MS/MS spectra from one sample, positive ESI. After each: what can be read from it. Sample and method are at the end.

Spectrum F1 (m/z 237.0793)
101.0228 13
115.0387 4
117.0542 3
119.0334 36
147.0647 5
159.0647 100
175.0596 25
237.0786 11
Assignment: Candidate ion formulas, none certain: C9H17O5S+ 0.55. If right, neutral C9H16O5S, [M+H]+. Under C9H17O5S+: assigned ions: 175.0596 C7H11O5+, 159.0647 C7H11O4+, 147.0647 C6H11O4+, 119.0334 C4H7O4+, 101.0228 C4H5O3+. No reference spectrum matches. tR 42 s.

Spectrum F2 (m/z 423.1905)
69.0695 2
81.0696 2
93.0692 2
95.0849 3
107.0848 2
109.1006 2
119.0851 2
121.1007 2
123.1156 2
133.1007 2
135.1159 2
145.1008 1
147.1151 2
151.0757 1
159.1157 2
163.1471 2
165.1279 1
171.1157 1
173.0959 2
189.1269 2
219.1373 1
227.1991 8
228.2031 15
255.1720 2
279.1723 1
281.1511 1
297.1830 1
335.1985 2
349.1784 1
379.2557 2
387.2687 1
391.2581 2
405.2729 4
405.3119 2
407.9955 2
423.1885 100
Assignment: Low-mass fragments fit 171.1157 C13H15+, 163.1471 C12H19+, 159.1157 C12H15+, 145.1008 C11H13+, 135.1159 C10H15+, 133.1007 C10H13+, 121.1007 C9H13+, 119.0851 C9H11+, 109.1006 C8H13+, 107.0848 C8H11+, 95.0849 C7H11+, 93.0692 C7H9+, 81.0696 C6H9+, 69.0695 C5H9+. No confident formula. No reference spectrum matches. tR 614 s.

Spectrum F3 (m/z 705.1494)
135.0796 4
156.1013 14
184.0729 5
251.9482 3
283.0401 15 C10H12NaO8+
297.0574 31 C11H14NaO8+
301.0519 59 C10H14NaO9+
311.9420 3
336.3994 3
413.0634 12
427.0828 100 C16H20NaO12+
431.0774 83 C15H20NaO13+
557.1082 76 C21H26NaO16+
561.1022 23 C20H26NaO17+
661.2525 3
705.1454 73 precursor
Assignment: Tentative composition C26H34NaO21+. tR 406 s.

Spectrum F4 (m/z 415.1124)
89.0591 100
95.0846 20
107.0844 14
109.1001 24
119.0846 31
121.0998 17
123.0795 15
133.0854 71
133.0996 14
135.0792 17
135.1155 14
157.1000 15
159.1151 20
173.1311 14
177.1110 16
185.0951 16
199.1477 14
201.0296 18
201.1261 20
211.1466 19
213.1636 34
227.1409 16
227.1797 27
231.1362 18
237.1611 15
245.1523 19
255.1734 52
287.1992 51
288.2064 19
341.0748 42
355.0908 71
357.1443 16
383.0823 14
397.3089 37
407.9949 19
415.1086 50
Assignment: Precursor loses C2H4O2 to 355.0908. Low-mass fragments fit 173.1311 C13H17+, 157.1000 C12H13+, 135.0792 C9H11O+, 133.0854 C6H13O3+, 123.0795 C8H11O+, 119.0846 C9H11+, 109.1001 C8H13+, 95.0846 C7H11+, 89.0591 C4H9O2+. Possible markers: 133.0854 (polyethylene glycol unit), 89.0591 (polyethylene glycol unit). No confident formula. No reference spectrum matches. tR 592 s.

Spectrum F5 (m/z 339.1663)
226.0815 19 C9H12N3O4+
236.0659 1 C10H10N3O4+
249.1705 1 C13H21N4O+
267.1806 5 C13H23N4O2+
275.1010 1 C14H15N2O4+
276.1212 1
277.1244 1
277.1655 7
279.0992 1
279.1351 1
289.1170 1
293.1145 2
293.1555 1
294.1319 1
295.1287 1
295.1755 3 C14H23N4O3+
303.0980 1
303.1351 2
307.0933 1
307.1294 2
311.1702 1 C14H23N4O4+
321.1088 4
321.1488 9
322.0925 1
322.1294 1
339.1631 100 precursor
Assignment: Tentative composition C15H23N4O5+. This spectrum alone may not be enough to confirm it. tR 135 s.

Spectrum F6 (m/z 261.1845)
57.0696 1 C4H9+
105.0691 1 C8H9+
133.0998 1 C10H13+
145.0996 1 C11H13+
147.1157 1 C11H15+
159.1153 1 C12H15+
163.1110 1 C11H15O+
173.1311 1 C13H17+
187.1114 2 C13H15O+
187.1467 2 C14H19+
201.0900 1
201.1264 1 C14H17O+
201.1623 1 C15H21+
205.1215 4 C13H17O2+
215.1052 1
215.1410 1 C15H19O+
219.1362 1 C14H19O2+
219.1734 2 C15H23O+
229.1212 1
229.1558 1
233.1526 1 C15H21O2+
243.1357 1
243.1737 1 C17H23O+
243.2095 1
246.1386 1
261.1835 100 precursor
Assignment: C17H25O2+; most likely C17H24O2 as [M+H]+. No structure assigned. tR 599 s.

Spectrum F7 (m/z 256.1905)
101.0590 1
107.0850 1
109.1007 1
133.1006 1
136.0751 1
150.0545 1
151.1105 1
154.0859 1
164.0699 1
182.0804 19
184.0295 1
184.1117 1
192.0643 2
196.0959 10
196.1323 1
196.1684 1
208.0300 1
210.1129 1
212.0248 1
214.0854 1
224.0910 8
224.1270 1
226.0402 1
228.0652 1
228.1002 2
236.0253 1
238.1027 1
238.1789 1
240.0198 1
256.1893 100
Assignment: Tentative composition C14H26NO3+. This spectrum alone may not be enough to confirm it. tR 240 s.

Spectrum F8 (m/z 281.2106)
109.1006 10 C8H13+
115.0382 100 C5H7O3+
119.0848 18 C9H11+
121.1005 18 C9H13+
133.1003 23 C10H13+
137.0956 9 C9H13O+
143.0847 14 C11H11+
147.1165 9 C11H15+
151.1109 16 C10H15O+
159.0794 17
161.0954 27
171.1159 21
173.1312 9
175.1111 10
179.1058 47 C11H15O2+
193.1214 54 C12H17O2+
197.1310 13 C15H17+
199.1468 11 C15H19+
207.1166 12
207.1735 11 C14H23O+
211.1115 13
211.1325 18 C12H19O3+
211.1484 10
213.1261 14
221.1323 24
221.1891 16 C15H25O+
223.1469 19
225.1272 24
225.1480 20 C13H21O3+
239.1429 14
239.1788 9
248.1551 10
249.1835 18 C16H25O2+
253.1940 20
263.1787 50
281.2110 92 precursor
Assignment: Tentative composition C17H29O3+. tR 601 s.

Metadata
Source given for the study: environmental samples
Instrument: LTQ Orbitrap Elite
Study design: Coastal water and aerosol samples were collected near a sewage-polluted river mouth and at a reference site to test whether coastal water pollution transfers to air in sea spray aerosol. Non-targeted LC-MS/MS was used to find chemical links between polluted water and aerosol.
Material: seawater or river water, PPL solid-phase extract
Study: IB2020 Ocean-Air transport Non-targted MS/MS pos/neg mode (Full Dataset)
